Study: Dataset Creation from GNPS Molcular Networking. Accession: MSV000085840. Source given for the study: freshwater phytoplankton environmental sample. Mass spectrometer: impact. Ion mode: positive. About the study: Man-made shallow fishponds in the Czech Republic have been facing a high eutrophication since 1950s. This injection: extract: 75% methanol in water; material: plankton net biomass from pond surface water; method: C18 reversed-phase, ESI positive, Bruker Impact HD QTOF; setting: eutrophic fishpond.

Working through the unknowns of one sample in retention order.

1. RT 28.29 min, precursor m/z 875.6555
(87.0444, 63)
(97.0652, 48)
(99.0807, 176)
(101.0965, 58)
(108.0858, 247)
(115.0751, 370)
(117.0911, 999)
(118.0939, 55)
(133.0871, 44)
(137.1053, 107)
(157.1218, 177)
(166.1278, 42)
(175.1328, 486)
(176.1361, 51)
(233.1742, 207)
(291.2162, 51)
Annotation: By mass alone: 117.0911 C6H13O2+, 101.0965 C6H13O+, 99.0807 C6H11O+, 87.0444 C4H7O2+.

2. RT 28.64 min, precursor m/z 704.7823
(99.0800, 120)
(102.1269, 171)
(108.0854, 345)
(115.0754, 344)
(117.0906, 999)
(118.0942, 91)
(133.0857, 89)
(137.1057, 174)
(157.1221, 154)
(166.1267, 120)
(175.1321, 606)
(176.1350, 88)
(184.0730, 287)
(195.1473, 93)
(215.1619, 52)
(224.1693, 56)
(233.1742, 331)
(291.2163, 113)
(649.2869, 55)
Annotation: By mass alone: 115.0754 C6H11O2+, 102.1269 C6H16N+.

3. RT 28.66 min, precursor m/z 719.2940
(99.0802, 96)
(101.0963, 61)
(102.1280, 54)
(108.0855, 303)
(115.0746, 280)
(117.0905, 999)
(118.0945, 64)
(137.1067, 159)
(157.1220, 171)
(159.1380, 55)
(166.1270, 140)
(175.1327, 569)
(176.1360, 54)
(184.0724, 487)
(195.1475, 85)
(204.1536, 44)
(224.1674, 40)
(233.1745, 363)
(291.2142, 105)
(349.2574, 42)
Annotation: By mass alone: 159.1380 C9H19O2+, 137.1067 C8H13N2+, 102.1280 C6H16N+, 101.0963 C6H13O+.

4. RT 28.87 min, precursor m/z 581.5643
(88.0748, 23)
(102.1284, 36)
(254.2451, 22)
(282.2793, 999) <C18H36NO+>
(283.2813, 171)
(325.3211, 414) <C20H41N2O+>
(326.3063, 177) <C20H40NO2+>
(327.3116, 33)
(343.3320, 842) <C20H43N2O2+>
(344.3360, 176)
(345.3366, 21)
(353.2657, 39)
(354.2711, 20)
(563.5504, 150) <C36H71N2O2+ loss of H2O>
(564.5499, 66)
(581.5637, 132) <C36H73N2O3+ precursor>
Annotation: Tentatively CCCCCCCCCCCCCCCC(=O)NCCN(CCO)C(=O)CCCCCCCCCCCCCCC or a related isomer (C36H72N2O3, [M+H]+). Likely class: Fatty Acyls. Confidence 0.58.
Chance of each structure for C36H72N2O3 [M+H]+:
- CCCCCCCCCCCCCCCC(=O)NCCN(CCO)C(=O)CCCCCCCCCCCCCCC, p=58%
- something else, p=42%

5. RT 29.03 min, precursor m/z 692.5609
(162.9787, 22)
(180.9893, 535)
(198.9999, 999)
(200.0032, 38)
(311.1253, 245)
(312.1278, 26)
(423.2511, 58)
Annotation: Tentative formulas, best first: C38H79NO7P+, score 0.69. Top candidate: [M+H]+ of C38H78NO7P. If C38H79NO7P+: fragments: 423.2511 C20H40O7P+, 198.9999 C4H8O7P+, 180.9893 C4H6O6P+.

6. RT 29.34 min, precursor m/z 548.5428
(109.1010, 36)
(196.2060, 128) <C13H26N+>
(208.2059, 999) <C14H26N+>
(209.2085, 142)
(226.2158, 175) <C14H28NO+>
Annotation: A weak lead: Cer 36:1;O2, C36H71NO3, [M+H-H2O]+. Confidence 0.62.

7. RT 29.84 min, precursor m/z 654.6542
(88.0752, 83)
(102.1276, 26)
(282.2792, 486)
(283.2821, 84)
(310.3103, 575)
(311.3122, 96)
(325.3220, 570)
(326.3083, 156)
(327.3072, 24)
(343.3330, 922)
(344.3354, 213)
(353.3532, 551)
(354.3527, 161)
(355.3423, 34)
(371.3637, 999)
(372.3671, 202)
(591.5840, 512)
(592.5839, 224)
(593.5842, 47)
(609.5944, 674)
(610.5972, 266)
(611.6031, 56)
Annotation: Mass differences fit C2H7N to 609.5944. By mass alone: 88.0752 C4H10NO+.

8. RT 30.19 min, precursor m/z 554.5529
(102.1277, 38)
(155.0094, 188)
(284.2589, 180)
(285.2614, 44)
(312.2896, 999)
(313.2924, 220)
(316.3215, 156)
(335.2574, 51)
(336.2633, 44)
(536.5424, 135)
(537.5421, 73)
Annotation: Tentative formulas, best first: C35H72NO3+, score 0.94. Top candidate: [M+H]+ of C35H71NO3. If C35H72NO3+: assigned ions: 316.3215 C19H42NO2+, 312.2896 C19H38NO2+, 284.2589 C17H34NO2+.
